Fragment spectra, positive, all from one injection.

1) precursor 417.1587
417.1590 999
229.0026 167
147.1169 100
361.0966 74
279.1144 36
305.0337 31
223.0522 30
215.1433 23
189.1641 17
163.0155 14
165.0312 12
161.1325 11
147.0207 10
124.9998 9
[M+H]+ of C19H30O6P2; a weak lead is CC(C)(C)c1ccc(OP2OCC3(COP(O)OC3)CO2)c(C(C)(C)C)c1 or something close to it. Eluted at 6.5 min.
Chance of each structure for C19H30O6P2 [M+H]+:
- CC(C)(C)c1ccc(OP2OCC3(COP(O)OC3)CO2)c(C(C)(C)C)c1: 0.35
- none of these: 0.65

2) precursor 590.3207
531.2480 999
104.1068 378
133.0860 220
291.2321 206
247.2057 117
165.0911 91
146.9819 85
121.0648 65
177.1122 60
Fragments: 531.2480 C27H41NaO7P+, 291.2321 C19H31O2+, 247.2057 C17H27O+, 104.1068 C5H14NO+. Tentatively the lipid LPC 22:6 (C30H50NO7P, [M+Na]+). Eluted at 6.6 min.

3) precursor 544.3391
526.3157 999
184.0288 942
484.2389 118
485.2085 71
Ion formula probably C28H51NO7P+. A better scan would help confirm this. Some main peaks are unassigned, so the spectrum may be mixed. Eluted at 6.6 min.

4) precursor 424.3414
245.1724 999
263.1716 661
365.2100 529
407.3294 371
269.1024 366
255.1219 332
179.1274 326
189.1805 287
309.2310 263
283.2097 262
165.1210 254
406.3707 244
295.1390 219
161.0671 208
Ion formula probably C25H46NO4+. Some main peaks are unassigned, so the spectrum may be mixed. Eluted at 6.6 min.

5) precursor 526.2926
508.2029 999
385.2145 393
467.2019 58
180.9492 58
Ion formula probably C27H45NO7P+. A better scan would help confirm this. Some main peaks are unassigned, so the spectrum may be mixed. Eluted at 6.7 min.

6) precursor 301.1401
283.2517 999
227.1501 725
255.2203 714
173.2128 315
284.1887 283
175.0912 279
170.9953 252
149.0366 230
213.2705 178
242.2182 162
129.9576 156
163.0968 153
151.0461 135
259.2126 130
Ion formula probably C16H22NaO4+. A better scan would help confirm this. Some main peaks are unassigned, so the spectrum may be mixed. Eluted at 6.7 min.

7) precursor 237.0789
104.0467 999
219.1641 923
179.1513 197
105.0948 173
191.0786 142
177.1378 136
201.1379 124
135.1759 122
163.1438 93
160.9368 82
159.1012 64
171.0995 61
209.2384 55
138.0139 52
By mass alone: 159.1012 C8H15O3+. Eluted at 6.7 min.

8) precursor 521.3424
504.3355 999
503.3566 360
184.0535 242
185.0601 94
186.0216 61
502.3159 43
The ion is C26H51NO7P+. What was isolated is the M+1 isotope of that ion. Eluted at 6.8 min.

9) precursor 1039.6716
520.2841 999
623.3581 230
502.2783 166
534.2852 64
Ion formula probably C52H101N2O14P2+. A better scan would help confirm this. Some main peaks are unassigned, so the spectrum may be mixed. Eluted at 6.8 min.

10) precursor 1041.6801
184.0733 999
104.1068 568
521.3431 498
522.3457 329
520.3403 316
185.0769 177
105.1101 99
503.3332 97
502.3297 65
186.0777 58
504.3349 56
Ion formula probably C52H101N2O14P2+. What was isolated is the M+2 isotope of that ion. Eluted at 6.8 min.

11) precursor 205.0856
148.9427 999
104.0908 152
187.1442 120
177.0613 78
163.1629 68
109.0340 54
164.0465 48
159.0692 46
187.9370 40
Ion formula probably C12H13O3+. A better scan would help confirm this. Some main peaks are unassigned, so the spectrum may be mixed. Eluted at 7.0 min.

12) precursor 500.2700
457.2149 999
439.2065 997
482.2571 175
Ranked ion formulas (unconfirmed): C34H34N3O+ 0.13. Eluted at 7.0 min.

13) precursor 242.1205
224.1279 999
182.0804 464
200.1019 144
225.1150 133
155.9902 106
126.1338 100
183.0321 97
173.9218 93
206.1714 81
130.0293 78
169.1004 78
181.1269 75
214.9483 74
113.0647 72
Ion formula probably C12H20NO2S+. A better scan would help confirm this. Some main peaks are unassigned, so the spectrum may be mixed. Eluted at 7.2 min.

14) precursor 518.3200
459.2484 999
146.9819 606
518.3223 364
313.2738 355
Tentatively the lipid LPC 16:0 (C24H50NO7P, [M+Na]+). Eluted at 7.2 min.

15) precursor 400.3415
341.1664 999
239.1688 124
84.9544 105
The ion is C23H46NO4+. Some main peaks are unassigned, so the spectrum may be mixed. Eluted at 7.2 min.

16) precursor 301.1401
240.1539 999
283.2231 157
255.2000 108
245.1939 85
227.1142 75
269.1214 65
Ion formula probably C16H22NaO4+. This ion alone may not settle the call. Some main peaks are unassigned, so the spectrum may be mixed. Eluted at 7.3 min.

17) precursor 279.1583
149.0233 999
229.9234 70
C16H23O4+; most likely C16H22O4 as [M+H]+. No structure assigned. Likely class: Benzene and substituted derivatives. Eluted at 7.4 min.
Chance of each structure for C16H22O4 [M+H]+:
- Dibutyl phthalate, CCCCOC(=O)c1ccccc1C(=O)OCCCC: 0.30
- Diisobutyl phthalate, CC(C)COC(=O)c1ccccc1C(=O)OCC(C)C: 0.08
- MEHP, CCCCC(CC)COC(=O)c1ccccc1C(=O)O: 0.05
- Octyl hydrogen phthalate, CCCCCCCCOC(=O)c1ccccc1C(=O)O: 0.05
- none of these: 0.52

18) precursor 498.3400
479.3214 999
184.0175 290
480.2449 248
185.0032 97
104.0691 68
Ion formula probably C27H48NO7+. A better scan would help confirm this. Eluted at 7.5 min.

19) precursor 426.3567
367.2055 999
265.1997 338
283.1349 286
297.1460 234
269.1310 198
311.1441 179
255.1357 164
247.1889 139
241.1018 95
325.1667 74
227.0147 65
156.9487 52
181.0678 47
Ion formula probably C25H48NO4+. A better scan would help confirm this. Some main peaks are unassigned, so the spectrum may be mixed. Eluted at 7.5 min.

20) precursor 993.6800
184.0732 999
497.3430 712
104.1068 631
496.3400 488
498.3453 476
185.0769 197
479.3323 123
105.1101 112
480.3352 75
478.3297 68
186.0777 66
Ion formula probably C48H101N2O14P2+. What was isolated is the M+2 isotope of that ion. Eluted at 7.5 min.

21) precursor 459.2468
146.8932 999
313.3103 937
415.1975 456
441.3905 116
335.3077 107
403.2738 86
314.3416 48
Ion formula probably C21H41NaO7P+. A better scan would help confirm this. Some main peaks are unassigned, so the spectrum may be mixed. Eluted at 7.6 min.

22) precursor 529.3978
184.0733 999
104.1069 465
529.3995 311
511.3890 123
Ranked ion formulas (unconfirmed): C32H53N2O4+ 0.76. The first would be C32H52N2O4 as [M+H]+. Under C32H53N2O4+: peaks explained: 511.3890 C32H51N2O3+, 104.1069 C5H14NO+. Mass differences fit H2O to 511.3890. Eluted at 7.7 min.

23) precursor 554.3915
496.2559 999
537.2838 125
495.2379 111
Ion formula probably C26H57N3O7P+. A better scan would help confirm this. Some main peaks are unassigned, so the spectrum may be mixed. Eluted at 7.7 min.

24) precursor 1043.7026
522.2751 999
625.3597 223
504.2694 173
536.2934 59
The ion is C52H105N2O14P2+. A better scan would help confirm this. Some main peaks are unassigned, so the spectrum may be mixed. Eluted at 7.8 min.

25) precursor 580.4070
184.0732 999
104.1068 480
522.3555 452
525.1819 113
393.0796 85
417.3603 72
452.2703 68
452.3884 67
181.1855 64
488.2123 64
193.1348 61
Ion formula probably C28H59N3O7P+. A better scan would help confirm this. Eluted at 7.8 min.

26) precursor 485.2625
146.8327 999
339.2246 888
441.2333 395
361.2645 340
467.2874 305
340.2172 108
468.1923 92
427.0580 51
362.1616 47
The ion is C23H43NaO7P+. A better scan would help confirm this. Eluted at 7.8 min.

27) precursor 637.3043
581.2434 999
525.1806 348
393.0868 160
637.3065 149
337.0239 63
Ion formula probably C33H51O8P2+. This ion alone may not settle the call. Eluted at 7.8 min.

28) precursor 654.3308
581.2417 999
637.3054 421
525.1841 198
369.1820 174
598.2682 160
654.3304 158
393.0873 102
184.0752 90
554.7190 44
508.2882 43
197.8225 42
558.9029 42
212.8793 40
Fragment formulas: 637.3054 C33H51O8P2+, 581.2417 C29H43O8P2+. Ion formula probably C33H54NO8P2+. Eluted at 7.8 min.
Chance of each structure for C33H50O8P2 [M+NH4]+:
- CC(C)(C)c1ccc(OP2(=O)OCC3(CO2)COP(=O)(Oc2ccc(C(C)(C)C)cc2C(C)(C)C)OC3)c(C(C)(C)C)c1: 0.33
- none of these: 0.67

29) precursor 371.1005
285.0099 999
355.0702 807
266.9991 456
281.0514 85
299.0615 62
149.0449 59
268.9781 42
Reads as siloxane background ion. A better scan would help confirm this. Eluted at 7.9 min.

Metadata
MS platform: LTQ Velos ETD
Run type: pooled QC
Method: LC-MS/MS lipidomics positive mode
Dataset: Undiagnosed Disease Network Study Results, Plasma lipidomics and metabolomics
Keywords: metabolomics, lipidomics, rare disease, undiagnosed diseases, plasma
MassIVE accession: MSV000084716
